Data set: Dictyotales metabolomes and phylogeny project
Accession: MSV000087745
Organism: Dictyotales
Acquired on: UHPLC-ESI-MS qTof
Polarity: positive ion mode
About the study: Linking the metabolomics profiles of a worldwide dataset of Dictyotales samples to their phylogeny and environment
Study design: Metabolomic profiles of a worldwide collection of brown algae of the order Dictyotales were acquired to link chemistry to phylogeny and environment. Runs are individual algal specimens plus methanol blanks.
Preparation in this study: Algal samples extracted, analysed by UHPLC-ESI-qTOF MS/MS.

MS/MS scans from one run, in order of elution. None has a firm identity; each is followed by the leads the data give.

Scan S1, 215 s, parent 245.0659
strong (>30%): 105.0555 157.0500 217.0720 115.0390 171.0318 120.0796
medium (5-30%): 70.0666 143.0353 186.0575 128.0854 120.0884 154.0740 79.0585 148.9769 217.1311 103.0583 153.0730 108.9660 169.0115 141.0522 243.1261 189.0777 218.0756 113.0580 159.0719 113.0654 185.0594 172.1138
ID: Mass differences fit CO to 217.0720. Low-mass fragments fit 115.0390 C5H7O3+, 105.0555 C4H9O3+.

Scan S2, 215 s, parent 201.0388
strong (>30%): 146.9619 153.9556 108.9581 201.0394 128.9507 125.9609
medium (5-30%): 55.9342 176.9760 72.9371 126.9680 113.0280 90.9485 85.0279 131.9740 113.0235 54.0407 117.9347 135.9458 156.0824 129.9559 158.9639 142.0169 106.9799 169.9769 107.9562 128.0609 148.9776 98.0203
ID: Likely inorganic or metal-containing ion.

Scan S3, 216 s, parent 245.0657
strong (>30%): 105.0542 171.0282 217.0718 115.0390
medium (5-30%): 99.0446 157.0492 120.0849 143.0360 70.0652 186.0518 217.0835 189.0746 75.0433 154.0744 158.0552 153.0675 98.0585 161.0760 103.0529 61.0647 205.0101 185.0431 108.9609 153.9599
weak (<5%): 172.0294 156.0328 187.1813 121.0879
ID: Mass differences fit CO to 217.0718. Low-mass fragments fit 115.0390 C5H7O3+, 105.0542 C4H9O3+, 99.0446 C5H7O2+.

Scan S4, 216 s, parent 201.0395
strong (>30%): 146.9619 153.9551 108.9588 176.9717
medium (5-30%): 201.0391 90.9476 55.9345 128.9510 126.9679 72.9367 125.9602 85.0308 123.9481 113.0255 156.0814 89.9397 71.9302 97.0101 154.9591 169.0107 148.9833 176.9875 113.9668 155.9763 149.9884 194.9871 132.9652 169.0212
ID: Likely inorganic or metal-containing ion.

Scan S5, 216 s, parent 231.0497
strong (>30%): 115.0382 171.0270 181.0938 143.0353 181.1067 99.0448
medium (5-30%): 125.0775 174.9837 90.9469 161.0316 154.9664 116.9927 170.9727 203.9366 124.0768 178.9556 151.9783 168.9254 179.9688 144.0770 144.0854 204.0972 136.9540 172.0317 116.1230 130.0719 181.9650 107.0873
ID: Ion formula probably C9H11O7+. This scan alone may not settle the call. Some main peaks are unassigned, so the spectrum may be mixed.

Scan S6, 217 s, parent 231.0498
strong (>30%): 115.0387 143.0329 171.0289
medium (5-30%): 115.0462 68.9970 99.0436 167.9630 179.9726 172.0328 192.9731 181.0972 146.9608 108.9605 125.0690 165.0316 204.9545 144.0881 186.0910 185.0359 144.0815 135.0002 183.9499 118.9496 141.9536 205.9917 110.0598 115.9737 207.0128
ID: Mass differences fit C2H4O2 to 171.0289, C6H10O5 to 68.9970. Peaks explained: 171.0289 C7H7O5+, 115.0387 C5H7O3+, 99.0436 C5H7O2+, 68.9970 C3HO2+. Ion formula probably C9H11O7+.

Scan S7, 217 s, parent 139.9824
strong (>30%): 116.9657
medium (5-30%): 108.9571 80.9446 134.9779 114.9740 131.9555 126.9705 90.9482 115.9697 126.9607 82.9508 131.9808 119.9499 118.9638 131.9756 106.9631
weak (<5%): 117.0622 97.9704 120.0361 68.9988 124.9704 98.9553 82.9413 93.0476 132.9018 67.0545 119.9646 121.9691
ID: Likely inorganic or metal-containing ion.

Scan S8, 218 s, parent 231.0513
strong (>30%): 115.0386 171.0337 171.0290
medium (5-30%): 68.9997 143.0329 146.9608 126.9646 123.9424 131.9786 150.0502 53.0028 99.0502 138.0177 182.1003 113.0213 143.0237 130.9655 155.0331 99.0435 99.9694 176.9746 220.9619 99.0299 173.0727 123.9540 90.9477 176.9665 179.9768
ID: Mass differences fit C6H10O5 to 68.9997. Low-mass fragments fit 115.0386 C5H7O3+.

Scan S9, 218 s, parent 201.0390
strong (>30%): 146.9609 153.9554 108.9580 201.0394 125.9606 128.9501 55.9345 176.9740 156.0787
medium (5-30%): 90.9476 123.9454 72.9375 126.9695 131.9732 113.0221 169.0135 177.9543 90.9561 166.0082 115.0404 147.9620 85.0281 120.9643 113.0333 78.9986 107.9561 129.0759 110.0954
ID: Likely inorganic or metal-containing ion.

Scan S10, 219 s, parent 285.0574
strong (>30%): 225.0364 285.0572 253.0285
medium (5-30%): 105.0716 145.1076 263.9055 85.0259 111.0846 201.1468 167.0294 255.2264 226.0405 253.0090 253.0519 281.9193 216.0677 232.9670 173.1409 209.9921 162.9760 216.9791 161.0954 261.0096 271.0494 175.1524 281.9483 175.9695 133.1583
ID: Mass differences fit C2H4O2 to 225.0364. Ion formula probably C10H14NaO8+. Another ion of the same compound would help confirm this.

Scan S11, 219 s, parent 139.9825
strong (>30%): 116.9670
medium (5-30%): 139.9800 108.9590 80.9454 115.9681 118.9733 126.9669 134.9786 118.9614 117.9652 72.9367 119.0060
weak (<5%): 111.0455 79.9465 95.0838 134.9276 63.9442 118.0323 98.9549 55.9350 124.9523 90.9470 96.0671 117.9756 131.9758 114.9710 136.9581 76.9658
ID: Likely inorganic or metal-containing ion.

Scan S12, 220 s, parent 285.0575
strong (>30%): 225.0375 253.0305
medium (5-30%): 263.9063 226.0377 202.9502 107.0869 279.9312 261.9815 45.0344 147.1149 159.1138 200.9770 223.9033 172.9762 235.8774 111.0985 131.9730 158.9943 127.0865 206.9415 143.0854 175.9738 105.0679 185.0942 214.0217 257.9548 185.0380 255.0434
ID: Mass differences fit C2H4O2 to 225.0375. Ion formula probably C10H14NaO8+. Another ion of the same compound would help confirm this. Some main peaks are unassigned, so the spectrum may be mixed.

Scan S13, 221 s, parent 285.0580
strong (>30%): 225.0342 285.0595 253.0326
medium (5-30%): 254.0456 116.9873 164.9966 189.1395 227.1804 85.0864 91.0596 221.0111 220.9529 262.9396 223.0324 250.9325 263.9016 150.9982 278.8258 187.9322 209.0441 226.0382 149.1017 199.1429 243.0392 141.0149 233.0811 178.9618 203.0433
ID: Mass differences fit CH4O to 253.0326. Ion formula probably C10H14NaO8+. Another ion of the same compound would help confirm this. Some main peaks are unassigned, so the spectrum may be mixed.

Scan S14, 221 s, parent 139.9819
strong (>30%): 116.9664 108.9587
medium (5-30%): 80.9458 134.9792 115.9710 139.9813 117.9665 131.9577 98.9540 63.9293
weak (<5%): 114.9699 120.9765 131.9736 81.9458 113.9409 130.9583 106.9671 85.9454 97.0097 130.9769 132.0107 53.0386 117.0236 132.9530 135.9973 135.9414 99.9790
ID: Likely inorganic or metal-containing ion.

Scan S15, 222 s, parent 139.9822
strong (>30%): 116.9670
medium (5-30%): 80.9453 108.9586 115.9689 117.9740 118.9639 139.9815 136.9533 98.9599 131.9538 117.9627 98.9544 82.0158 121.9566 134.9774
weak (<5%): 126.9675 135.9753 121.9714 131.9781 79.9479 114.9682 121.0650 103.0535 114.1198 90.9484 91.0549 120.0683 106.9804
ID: Likely inorganic or metal-containing ion.

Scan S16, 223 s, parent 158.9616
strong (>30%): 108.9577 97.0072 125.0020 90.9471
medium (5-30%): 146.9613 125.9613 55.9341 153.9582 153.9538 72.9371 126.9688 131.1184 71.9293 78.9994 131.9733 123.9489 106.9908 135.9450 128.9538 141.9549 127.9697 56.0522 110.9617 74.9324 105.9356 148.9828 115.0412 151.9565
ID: Likely inorganic or metal-containing ion.

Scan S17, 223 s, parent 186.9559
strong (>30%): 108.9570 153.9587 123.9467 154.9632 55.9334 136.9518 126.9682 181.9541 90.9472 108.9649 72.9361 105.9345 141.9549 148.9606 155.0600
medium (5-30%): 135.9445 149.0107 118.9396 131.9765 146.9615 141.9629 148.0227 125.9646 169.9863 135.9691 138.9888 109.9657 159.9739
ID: Likely inorganic or metal-containing ion.

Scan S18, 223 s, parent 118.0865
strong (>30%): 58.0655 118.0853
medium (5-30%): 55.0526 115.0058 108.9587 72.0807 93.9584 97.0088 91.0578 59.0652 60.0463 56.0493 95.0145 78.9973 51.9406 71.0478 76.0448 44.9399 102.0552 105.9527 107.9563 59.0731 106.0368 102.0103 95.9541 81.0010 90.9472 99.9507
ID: Mass differences fit CH2O2 to 72.0807, C2H4O2 to 58.0655. Fragments: 102.0552 C4H8NO2+, 72.0807 C4H10N+, 58.0655 C3H8N+, 56.0493 C3H6N+. Composition C5H12NO2+; not identified further.

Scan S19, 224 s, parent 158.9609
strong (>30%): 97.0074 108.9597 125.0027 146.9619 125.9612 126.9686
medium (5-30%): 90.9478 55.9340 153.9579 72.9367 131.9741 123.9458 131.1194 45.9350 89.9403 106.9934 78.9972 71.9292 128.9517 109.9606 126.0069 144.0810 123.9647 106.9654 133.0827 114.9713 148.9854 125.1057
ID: Likely inorganic or metal-containing ion.
